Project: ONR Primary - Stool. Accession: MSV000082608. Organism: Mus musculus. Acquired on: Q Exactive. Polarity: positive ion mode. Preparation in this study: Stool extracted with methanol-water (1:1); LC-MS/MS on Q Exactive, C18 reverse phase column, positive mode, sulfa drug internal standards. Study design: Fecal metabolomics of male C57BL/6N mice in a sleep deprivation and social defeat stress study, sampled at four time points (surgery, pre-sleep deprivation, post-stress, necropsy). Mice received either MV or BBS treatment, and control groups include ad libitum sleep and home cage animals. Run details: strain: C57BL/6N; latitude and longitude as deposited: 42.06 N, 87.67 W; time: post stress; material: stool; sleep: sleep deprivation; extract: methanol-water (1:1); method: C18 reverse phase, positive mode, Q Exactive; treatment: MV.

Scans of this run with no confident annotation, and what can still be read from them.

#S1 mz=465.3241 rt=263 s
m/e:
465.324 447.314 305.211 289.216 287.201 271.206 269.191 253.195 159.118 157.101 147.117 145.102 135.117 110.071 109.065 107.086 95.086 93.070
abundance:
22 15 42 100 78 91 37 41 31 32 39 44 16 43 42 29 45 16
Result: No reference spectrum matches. No formula scored well. Neutral losses: H2O to 447.314. Low-mass fragments fit 157.101 C12H13+, 147.117 C11H15+, 145.102 C11H13+, 110.071 C5H8N3+, 109.065 C7H9O+, 107.086 C8H11+, 95.086 C7H11+, 93.070 C7H9+.

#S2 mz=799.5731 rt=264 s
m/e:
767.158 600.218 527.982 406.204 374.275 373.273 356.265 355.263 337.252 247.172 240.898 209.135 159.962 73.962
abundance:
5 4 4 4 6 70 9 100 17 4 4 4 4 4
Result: Tentative composition C48H79O9+. Another ion of the same compound would help confirm this. (p = 0.72)

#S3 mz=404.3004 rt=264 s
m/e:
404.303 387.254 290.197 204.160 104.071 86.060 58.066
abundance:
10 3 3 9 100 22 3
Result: Tentative composition C21H42NO6+. The call may need more than this one scan. (p = 0.58)

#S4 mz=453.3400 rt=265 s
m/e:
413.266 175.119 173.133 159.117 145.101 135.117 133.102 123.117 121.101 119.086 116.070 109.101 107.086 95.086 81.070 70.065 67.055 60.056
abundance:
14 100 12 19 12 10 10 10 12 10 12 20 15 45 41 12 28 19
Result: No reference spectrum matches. No formula scored well. Low-mass fragments fit 159.117 C12H15+, 121.101 C9H13+, 109.101 C8H13+, 107.086 C8H11+, 95.086 C7H11+, 81.070 C6H9+, 70.065 C4H8N+, 67.055 C5H7+.

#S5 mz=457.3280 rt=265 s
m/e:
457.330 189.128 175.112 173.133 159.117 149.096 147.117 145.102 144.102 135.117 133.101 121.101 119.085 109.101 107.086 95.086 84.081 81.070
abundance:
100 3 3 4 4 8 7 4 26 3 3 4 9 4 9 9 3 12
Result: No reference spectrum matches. Ranked ion formulas (unconfirmed): C24H45N2O6+ 0.15. Low-mass fragments fit 149.096 C10H13O+, 147.117 C11H15+, 144.102 C7H14NO2+, 119.085 C9H11+, 109.101 C8H13+, 107.086 C8H11+, 95.086 C7H11+, 81.070 C6H9+.

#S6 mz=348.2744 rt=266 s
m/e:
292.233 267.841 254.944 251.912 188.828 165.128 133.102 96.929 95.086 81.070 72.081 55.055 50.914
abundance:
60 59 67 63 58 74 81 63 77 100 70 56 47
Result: Tentative composition C18H38NO5+.

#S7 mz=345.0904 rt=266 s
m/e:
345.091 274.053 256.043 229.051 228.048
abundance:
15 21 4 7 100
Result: Likely formula C17H16N2O4S ([M+H]+, ion C17H17N2O4S+). This scan alone may not settle the call. (p = 0.74)

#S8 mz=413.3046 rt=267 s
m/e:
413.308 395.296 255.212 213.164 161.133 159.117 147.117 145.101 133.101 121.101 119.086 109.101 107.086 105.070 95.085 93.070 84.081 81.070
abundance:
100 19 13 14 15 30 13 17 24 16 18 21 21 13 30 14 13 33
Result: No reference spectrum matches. No formula scored well. Neutral losses: H2O to 395.296. Low-mass fragments fit 159.117 C12H15+, 145.101 C11H13+, 133.101 C10H13+, 119.086 C9H11+, 109.101 C8H13+, 107.086 C8H11+, 95.085 C7H11+, 81.070 C6H9+.

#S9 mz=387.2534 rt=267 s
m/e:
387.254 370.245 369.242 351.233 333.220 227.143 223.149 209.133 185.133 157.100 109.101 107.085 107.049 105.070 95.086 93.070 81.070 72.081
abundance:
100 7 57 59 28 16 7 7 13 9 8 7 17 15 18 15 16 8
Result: Composition C24H35O4+; not identified further. (p = 1.00)

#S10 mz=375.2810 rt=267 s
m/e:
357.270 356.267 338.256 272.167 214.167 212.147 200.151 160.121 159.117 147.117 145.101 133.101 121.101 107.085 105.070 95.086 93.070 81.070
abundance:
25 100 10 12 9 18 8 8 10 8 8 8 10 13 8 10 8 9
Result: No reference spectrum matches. No formula scored well. Low-mass fragments fit 159.117 C12H15+, 147.117 C11H15+, 145.101 C11H13+, 121.101 C9H13+, 107.085 C8H11+, 105.070 C8H9+, 95.086 C7H11+, 81.070 C6H9+.

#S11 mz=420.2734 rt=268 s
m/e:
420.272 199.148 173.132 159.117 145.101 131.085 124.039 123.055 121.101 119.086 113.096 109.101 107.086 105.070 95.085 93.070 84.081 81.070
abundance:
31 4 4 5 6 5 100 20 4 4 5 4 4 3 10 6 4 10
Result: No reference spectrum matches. Ranked ion formulas (unconfirmed): C24H38NO5+ 0.87. Low-mass fragments fit 159.117 C12H15+, 145.101 C11H13+, 124.039 C6H6NO2+, 95.085 C7H11+, 93.070 C7H9+, 81.070 C6H9+.

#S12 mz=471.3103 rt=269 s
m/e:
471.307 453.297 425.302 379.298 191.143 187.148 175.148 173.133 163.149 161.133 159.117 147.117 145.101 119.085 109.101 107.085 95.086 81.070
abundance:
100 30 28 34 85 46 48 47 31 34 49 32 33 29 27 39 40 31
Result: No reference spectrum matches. No formula scored well. Low-mass fragments fit 173.133 C13H17+, 161.133 C12H17+, 159.117 C12H15+, 147.117 C11H15+, 145.101 C11H13+, 107.085 C8H11+, 95.086 C7H11+, 81.070 C6H9+.

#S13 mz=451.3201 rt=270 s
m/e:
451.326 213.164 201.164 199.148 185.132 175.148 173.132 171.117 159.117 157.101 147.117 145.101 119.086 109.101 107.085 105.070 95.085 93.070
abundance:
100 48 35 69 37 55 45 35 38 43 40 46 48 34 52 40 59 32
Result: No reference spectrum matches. No formula scored well. Low-mass fragments fit 173.132 C13H17+, 157.101 C12H13+, 147.117 C11H15+, 145.101 C11H13+, 119.086 C9H11+, 107.085 C8H11+, 105.070 C8H9+, 95.085 C7H11+.

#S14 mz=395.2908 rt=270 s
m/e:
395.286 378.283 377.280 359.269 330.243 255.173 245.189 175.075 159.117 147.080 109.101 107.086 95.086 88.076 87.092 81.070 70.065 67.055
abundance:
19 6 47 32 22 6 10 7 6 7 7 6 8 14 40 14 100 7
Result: Likely formula C22H38N2O4 ([M+H]+, ion C22H39N2O4+). (p = 0.83)

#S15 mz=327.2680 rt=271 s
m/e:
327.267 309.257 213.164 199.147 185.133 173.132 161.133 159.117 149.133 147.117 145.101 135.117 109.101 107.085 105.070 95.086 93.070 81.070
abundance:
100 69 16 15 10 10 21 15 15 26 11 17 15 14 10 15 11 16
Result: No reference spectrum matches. No formula scored well. Neutral losses: H2O to 309.257. Low-mass fragments fit 161.133 C12H17+, 159.117 C12H15+, 149.133 C11H17+, 147.117 C11H15+, 135.117 C10H15+, 109.101 C8H13+, 95.086 C7H11+, 81.070 C6H9+.

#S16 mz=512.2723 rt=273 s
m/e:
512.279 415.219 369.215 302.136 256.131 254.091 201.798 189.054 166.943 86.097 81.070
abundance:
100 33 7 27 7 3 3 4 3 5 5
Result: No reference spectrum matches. Ranked ion formulas (unconfirmed): C26H39N3NaO6+ 0.13. Low-mass fragments fit 86.097 C5H12N+, 81.070 C6H9+.

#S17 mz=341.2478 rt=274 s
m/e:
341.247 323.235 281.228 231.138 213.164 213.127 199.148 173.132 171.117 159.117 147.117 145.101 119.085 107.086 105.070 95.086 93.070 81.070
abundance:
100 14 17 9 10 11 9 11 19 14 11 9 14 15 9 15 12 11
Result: Likely formula C23H36O4 ([M+H-2H2O]+, ion C23H33O2+). Likely class: Steroids and steroid derivatives. (p = 0.84).
Ranked candidates for C23H36O4 [M+H-2H2O]+: 0.08 CC(CC(=O)O)C1CCC2C3C=CC4CC(O)CCC4(C)C3CC(O)C12C; 0.03 CC(CC(=O)O)C1C=CC2C3C(O)CC4CC(O)CCC4(C)C3CCC12C (in silico); 0.89 none of these

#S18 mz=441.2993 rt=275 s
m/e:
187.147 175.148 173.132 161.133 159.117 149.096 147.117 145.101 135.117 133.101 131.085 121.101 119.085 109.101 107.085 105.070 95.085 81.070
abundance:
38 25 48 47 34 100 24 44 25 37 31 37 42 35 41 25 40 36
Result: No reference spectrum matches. No formula scored well. Low-mass fragments fit 173.132 C13H17+, 161.133 C12H17+, 149.096 C10H13O+, 145.101 C11H13+, 133.101 C10H13+, 119.085 C9H11+, 107.085 C8H11+, 95.085 C7H11+.

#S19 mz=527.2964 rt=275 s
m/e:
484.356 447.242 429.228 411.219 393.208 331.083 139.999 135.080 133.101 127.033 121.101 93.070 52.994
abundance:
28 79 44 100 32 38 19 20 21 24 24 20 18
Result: Tentative composition C29H44NaO7+. Another ion of the same compound would help confirm this.

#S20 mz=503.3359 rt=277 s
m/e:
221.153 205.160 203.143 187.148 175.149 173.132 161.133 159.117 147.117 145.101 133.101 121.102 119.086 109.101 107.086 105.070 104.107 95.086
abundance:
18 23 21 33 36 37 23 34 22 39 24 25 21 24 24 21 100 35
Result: Composition C30H47O6+; not identified further. (p = 0.98)

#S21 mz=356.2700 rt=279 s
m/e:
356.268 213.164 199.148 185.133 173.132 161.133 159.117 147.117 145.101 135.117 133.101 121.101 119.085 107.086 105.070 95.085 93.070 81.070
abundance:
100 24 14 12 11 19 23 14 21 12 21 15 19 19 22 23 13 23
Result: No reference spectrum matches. Ranked ion formulas (unconfirmed): C22H34N3O+ 0.12. Low-mass fragments fit 161.133 C12H17+, 159.117 C12H15+, 145.101 C11H13+, 133.101 C10H13+, 119.085 C9H11+, 105.070 C8H9+, 95.085 C7H11+, 81.070 C6H9+.

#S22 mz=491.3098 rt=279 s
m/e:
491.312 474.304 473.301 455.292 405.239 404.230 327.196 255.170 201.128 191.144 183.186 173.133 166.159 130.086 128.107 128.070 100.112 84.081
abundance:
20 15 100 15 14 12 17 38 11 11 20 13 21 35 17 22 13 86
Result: Tentative composition C27H43N2O6+. (p = 0.77)

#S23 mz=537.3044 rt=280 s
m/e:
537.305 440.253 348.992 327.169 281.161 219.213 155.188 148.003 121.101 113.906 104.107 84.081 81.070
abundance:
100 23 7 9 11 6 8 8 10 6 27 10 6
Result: Likely formula C28H42N4O5 ([M+Na]+, ion C28H42N4NaO5+). Another ion of the same compound would help confirm this. (p = 0.79)

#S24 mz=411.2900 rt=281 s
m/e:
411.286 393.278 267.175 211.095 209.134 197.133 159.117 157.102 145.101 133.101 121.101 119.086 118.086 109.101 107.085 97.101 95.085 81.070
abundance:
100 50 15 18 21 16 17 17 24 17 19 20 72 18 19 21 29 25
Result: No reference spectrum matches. No formula scored well. Low-mass fragments fit 145.101 C11H13+, 121.101 C9H13+, 119.086 C9H11+, 118.086 C5H12NO2+, 107.085 C8H11+, 97.101 C7H13+, 95.085 C7H11+, 81.070 C6H9+.

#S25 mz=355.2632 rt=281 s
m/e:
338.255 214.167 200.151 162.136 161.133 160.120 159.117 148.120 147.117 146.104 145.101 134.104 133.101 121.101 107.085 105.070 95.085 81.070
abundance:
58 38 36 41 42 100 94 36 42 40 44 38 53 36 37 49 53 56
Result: Tentative composition C24H35O2+. (p = 0.58)
